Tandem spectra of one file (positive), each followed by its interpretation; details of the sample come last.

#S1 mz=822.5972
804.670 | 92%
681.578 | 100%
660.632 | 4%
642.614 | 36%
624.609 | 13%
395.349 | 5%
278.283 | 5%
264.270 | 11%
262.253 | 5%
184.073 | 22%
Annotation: Losses from the precursor: C2H8NO4P to 681.578. Ion formula C47H85NO8P+; adduct and structure open. Observed at 457 s.

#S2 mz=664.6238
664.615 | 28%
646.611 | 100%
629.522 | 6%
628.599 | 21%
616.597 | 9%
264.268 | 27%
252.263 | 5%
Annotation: Tentative formulas, best first: C42H82NO4+ (score 0.94, explains 43%). Top candidate: [M+H]+ of C42H81NO4. Observed at 463 s.

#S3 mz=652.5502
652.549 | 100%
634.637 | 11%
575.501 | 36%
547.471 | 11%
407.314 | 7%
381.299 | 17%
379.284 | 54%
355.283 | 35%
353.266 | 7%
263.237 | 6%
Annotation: Tentative composition C39H74NO6+. Observed at 479 s.

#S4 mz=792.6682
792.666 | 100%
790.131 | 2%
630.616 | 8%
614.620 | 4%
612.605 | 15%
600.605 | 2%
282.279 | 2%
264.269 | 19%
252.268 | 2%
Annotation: Losses from the precursor: C6H10O5 to 630.616, C6H12O6 to 612.605. A weak lead: HexCer 42:2;O2, C48H91NO8, [M+H-H2O]+. Observed at 470 s.

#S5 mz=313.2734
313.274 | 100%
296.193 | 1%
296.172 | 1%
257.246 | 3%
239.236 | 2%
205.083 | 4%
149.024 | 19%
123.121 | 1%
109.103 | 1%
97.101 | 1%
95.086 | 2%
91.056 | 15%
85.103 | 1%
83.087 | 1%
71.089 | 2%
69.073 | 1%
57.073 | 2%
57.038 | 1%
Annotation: Tentative composition C19H37O3+. Possibly formed in the source. Observed at 474 s.

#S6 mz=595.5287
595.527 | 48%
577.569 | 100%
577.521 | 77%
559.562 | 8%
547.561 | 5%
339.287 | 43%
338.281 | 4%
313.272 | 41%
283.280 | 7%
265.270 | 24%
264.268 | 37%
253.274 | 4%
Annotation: Losses from the precursor: H2O to 577.521. Ion formula C37H71O5+; adduct and structure open. Observed at 476 s.

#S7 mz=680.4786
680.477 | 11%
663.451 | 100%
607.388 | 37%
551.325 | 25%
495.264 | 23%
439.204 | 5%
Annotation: Losses from the precursor: NH3 to 663.451. Likely Tris(2,4-di-tert-butylphenyl)phosphate, CC(C)(C)c1ccc(OP(=O)(Oc2ccc(C(C)(C)C)cc2C(C)(C)C)Oc2ccc(C(C)(C)C)cc2C(C)(C)C)c(C(C)(C)C)c1 or a close isomer (C42H63O4P, [M+NH4]+). Likely class: Organic phosphoric acids and derivatives. Observed at 459 s.
Chance of each structure for C42H63O4P [M+NH4]+: Tris(2,4-di-tert-butylphenyl)phosphate, CC(C)(C)c1ccc(OP(=O)(Oc2ccc(C(C)(C)C)cc2C(C)(C)C)Oc2ccc(C(C)(C)C)cc2C(C)(C)C)c(C(C)(C)C)c1 (0.36) | tris(3,5-ditert-butylphenyl) phosphate, CC(C)(C)c1cc(OP(=O)(Oc2cc(C(C)(C)C)cc(C(C)(C)C)c2)Oc2cc(C(C)(C)C)cc(C(C)(C)C)c2)cc(C(C)(C)C)c1 (0.04) | not listed (0.60)

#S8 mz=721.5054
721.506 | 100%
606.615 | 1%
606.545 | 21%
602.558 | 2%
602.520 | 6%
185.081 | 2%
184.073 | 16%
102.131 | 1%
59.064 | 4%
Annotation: Tentative composition C44H70N2O4P+. This ion alone may not settle the call. Observed at 459 s.

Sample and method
Species: Mus musculus
Sample: genotype: db/db; enos background: +/+; health: diabetic; material: sciatic nerve
Project: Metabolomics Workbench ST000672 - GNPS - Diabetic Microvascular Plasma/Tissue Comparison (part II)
